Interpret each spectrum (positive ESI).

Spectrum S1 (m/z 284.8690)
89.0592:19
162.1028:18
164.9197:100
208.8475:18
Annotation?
Reads as inorganic or metal-containing ion. tR 754 s. Energy setting: 35.

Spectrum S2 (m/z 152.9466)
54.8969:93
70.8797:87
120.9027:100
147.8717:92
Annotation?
Reads as inorganic or metal-containing ion. tR 724 s. Energy setting: 35.

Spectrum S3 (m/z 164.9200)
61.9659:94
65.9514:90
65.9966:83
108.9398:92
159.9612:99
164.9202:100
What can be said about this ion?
Reads as inorganic or metal-containing ion. tR 725 s. Energy setting: 35.

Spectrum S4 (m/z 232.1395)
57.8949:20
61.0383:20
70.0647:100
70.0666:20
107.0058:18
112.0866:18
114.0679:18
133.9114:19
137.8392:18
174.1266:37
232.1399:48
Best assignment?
Tentatively Arginylglycine, N=C(N)NCCCC(N)C(=O)NCC(=O)O or a related isomer (C8H17N5O3, [M+H]+). Likely class: Carboxylic acids and derivatives. A better scan would help confirm this. tR 733 s. Energy setting: 35.
Chance of each structure for C8H17N5O3 [M+H]+: 58% Arginylglycine, N=C(N)NCCCC(N)C(=O)NCC(=O)O; 42% none of these

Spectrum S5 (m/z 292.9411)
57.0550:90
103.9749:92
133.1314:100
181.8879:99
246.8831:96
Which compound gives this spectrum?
Reads as inorganic or metal-containing ion. tR 755 s. Energy setting: 35.

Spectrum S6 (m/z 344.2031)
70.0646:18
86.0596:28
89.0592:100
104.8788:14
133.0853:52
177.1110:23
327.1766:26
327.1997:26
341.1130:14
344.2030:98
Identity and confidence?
Tentative formulas, best first: C15H31NNaO6+ (85% of fragment height). Top candidate: [M+Na]+ of C15H31NO6. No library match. The spectrum may be mixed. tR 725 s. Energy setting: 35.

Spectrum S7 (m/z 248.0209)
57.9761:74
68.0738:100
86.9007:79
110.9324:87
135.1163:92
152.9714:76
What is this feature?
Reads as inorganic or metal-containing ion. tR 760 s. Energy setting: 35.

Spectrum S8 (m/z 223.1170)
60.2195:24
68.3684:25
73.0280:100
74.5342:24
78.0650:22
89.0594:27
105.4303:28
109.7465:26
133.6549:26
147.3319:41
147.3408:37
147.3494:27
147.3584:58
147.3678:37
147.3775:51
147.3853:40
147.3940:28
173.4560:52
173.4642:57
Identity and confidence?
Composition C9H19O6+; not identified further. Some main peaks are unassigned, so the spectrum may be mixed. The spectrum may be mixed. tR 753 s. Energy setting: 35.

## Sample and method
Species: Homo sapiens
Instrument: Obitrap ID-X Tribrid
Clinical group: deceased body donor
Decomposition stage: Skeletonised
Time: 834 days post-mortem
Method: HILIC, positive ESI, metabolomics
Material: tibial bone
Title: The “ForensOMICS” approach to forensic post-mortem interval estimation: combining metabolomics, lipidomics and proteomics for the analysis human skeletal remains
